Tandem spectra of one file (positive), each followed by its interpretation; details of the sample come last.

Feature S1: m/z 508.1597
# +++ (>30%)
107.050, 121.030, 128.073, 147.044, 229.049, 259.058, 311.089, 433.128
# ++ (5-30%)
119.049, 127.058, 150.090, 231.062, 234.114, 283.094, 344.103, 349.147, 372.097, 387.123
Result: Tentative composition C27H26NO9+. Confidence 0.54. Observed at 2.1 min.

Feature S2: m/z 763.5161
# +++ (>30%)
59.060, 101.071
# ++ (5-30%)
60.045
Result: Small ions: 101.071 C4H9N2O+, 60.045 C2H6NO+, 59.060 C2H7N2+. Observed at 2.8 min.

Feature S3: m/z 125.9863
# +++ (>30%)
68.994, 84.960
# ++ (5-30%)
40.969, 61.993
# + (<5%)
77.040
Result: Likely inorganic or metal-containing ion. A better scan would help confirm this. Confidence 0.71. Observed at 1.1 min.

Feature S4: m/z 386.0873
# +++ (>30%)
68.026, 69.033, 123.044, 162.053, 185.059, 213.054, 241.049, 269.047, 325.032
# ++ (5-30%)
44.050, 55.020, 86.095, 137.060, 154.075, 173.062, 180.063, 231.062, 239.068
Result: Tentative composition C19H16NO8+. A better scan would help confirm this. Confidence 0.81. Observed at 1.2 min.
Candidates for C19H15NO8 [M+H]+, with the chance of each: O=C(O)CN(CC(=O)O)Cc1cc2c(c(O)c1O)C(=O)c1ccccc1C2=O: 0.23; none of these: 0.77

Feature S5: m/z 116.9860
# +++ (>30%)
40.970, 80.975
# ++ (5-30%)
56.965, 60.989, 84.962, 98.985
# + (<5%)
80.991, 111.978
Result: Likely inorganic or metal-containing ion. A better scan would help confirm this. Confidence 0.71. Observed at 1.1 min.

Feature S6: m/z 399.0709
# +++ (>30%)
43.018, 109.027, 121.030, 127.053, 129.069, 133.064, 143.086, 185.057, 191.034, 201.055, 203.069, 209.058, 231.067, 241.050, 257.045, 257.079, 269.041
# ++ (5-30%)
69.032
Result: Tentative composition C20H15O9+. A better scan would help confirm this. Confidence 0.80. Observed at 1.6 min.

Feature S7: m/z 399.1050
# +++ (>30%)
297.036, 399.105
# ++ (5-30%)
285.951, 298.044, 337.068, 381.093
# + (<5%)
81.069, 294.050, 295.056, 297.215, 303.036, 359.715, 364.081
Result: Tentative composition C19H20NaO8+. Confidence 0.70. Observed at 0.9 min.

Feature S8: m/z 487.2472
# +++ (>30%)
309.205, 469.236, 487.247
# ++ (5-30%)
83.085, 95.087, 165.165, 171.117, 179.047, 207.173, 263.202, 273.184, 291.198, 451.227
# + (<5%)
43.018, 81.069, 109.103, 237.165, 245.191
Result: Ranked ion formulas (unconfirmed): C31H35O5+ 0.52; C24H39O10+ 0.32. Under C31H35O5+: fragments: 469.236 C31H33O4+, 291.198 C18H27O3+, 273.184 C18H25O2+, 263.202 C17H27O2+, 165.165 C12H21+, 95.087 C7H11+. Losses from the precursor: H2O to 469.236, 2 H2O to 451.227. Observed at 2.5 min.

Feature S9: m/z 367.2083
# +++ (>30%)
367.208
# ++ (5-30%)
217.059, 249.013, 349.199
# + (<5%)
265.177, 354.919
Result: Composition C18H32NaO6+; not identified further. This ion alone may not settle the call. Observed at 2.0 min.

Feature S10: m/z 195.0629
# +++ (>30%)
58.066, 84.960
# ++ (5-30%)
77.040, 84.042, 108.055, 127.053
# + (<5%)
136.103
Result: Composition C8H12NaO4+; not identified further. This ion alone may not settle the call. Some main peaks are unassigned, so the spectrum may be mixed. Observed at 1.0 min.

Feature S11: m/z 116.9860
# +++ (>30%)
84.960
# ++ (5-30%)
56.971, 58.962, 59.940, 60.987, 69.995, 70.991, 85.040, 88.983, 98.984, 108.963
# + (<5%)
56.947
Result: Likely inorganic or metal-containing ion. A better scan would help confirm this. Confidence 0.70. Observed at 3.2 min.

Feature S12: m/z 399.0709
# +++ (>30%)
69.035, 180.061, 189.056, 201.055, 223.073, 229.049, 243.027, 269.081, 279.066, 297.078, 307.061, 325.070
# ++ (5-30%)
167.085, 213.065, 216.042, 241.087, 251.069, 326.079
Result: C20H15O9+; most likely C20H14O9 as [M+H]+. No structure assigned. Confidence 0.73. Observed at 2.5 min.

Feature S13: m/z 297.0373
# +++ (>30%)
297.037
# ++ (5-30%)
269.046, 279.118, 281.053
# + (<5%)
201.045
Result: Tentative composition C16H9O6+. Possibly formed in the source. Observed at 1.4 min.

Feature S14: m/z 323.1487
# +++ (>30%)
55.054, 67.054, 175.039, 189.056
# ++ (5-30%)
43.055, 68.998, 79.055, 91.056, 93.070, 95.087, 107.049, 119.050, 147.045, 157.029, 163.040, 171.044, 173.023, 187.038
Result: Likely metal adduct ion. Confidence 0.61. Observed at 2.0 min.

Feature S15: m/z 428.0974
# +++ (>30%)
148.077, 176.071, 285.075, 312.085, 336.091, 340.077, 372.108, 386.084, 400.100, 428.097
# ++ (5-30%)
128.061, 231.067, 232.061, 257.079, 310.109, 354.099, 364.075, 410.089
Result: Tentative composition C21H18NO9+. A better scan would help confirm this. Confidence 0.76. Observed at 1.0 min.

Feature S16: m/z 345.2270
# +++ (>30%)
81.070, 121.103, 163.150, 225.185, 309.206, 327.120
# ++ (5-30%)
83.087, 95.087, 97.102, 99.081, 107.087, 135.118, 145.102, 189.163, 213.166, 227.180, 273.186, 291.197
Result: Assigned ions: 309.206 C18H29O4+, 163.150 C12H19+, 121.103 C9H13+. C18H33O6+; most likely C18H32O6 as [M+H]+. No structure assigned. Confidence 0.83. Observed at 2.0 min.
Candidates for C18H32O6 [M+H]+, with the chance of each: Gliomasolide D, CC(O)CCCC1CCCCCC(O)CC(O)C(O)C=CC(=O)O1: 0.13; none of these: 0.87

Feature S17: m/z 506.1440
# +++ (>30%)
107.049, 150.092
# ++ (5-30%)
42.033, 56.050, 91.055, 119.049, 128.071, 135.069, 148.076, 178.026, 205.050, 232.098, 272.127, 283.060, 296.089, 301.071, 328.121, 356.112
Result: Ranked ion formulas (unconfirmed): C27H24NO9+ 0.16. Small ions: 56.050 C3H6N+, 42.033 C2H4N+. Observed at 2.4 min.

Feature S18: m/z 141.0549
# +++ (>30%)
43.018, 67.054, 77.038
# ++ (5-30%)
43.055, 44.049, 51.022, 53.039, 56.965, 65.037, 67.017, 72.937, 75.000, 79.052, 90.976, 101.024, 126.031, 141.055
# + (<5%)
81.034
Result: C7H9O3+; most likely C7H8O3 as [M+H]+. No structure assigned. Confidence 0.86. Observed at 0.8 min.

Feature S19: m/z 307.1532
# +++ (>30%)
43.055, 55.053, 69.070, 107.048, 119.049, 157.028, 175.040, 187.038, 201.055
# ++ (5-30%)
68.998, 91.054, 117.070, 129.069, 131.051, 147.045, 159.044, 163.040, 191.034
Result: C17H23O5+; most likely C17H22O5 as [M+H]+. No structure assigned. Confidence 0.89. Observed at 2.6 min.
Candidates for C17H22O5 [M+H]+, with the chance of each: CCCCCCCC1CC2=CC(=O)C(C(=O)O)=C(O)C2=CO1: 0.15; none of these: 0.85

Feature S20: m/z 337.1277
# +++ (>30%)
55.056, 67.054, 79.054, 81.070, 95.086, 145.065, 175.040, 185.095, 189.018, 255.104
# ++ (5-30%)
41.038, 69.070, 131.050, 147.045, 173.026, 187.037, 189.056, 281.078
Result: Assigned ions: 175.040 C10H7O3+, 95.086 C7H11+, 81.070 C6H9+, 79.054 C6H7+, 67.054 C5H7+, 55.056 C4H7+. C17H21O7+; most likely C17H20O7 as [M+H]+. No structure assigned. Confidence 0.88. Observed at 2.0 min.

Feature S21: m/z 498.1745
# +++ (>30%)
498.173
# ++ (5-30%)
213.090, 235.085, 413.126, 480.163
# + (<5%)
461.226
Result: C25H25N5NaO5+; most likely C25H25N5O5 as [M+Na]+. No structure assigned. Class: Diazanaphthalenes. This ion alone may not settle the call. Confidence 0.89. Observed at 2.5 min.

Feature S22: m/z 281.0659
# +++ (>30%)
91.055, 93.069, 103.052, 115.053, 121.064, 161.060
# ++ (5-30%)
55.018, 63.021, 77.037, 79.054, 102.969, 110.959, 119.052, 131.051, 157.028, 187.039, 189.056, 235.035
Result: C13H13O7+; most likely C13H12O7 as [M+H]+. No structure assigned. A better scan would help confirm this. Confidence 0.88. Observed at 0.9 min.

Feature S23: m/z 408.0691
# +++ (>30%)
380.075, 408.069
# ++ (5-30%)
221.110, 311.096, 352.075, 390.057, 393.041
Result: Tentative composition C19H15NNaO8+. This ion alone may not settle the call. Confidence 0.51. Observed at 1.2 min.

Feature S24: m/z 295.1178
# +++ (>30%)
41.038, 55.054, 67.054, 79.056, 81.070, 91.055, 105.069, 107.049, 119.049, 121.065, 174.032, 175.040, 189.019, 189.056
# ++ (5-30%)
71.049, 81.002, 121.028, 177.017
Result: C15H19O6+; most likely C15H18O6 as [M+H]+. No structure assigned. Confidence 0.81. Observed at 1.4 min.

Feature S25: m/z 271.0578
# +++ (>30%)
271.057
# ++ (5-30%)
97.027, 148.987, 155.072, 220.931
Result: Tentative composition C13H12NaO5+. This ion alone may not settle the call. Observed at 0.9 min.

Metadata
Species: Penicillium atrosanguineum
Instrument: 6545 Q-TOF LC/MS
Preparation in this study: Cultures grown 11 days at 25 C, extracted with methanol or diluted in acetonitrile, analysed by LC-MS on an Agilent 6545 Q-TOF.
Sample metadata: genotype: wild type; extract: diluted in acetonitrile; medium: CY90; time: 11 days; strain: 34669
Study: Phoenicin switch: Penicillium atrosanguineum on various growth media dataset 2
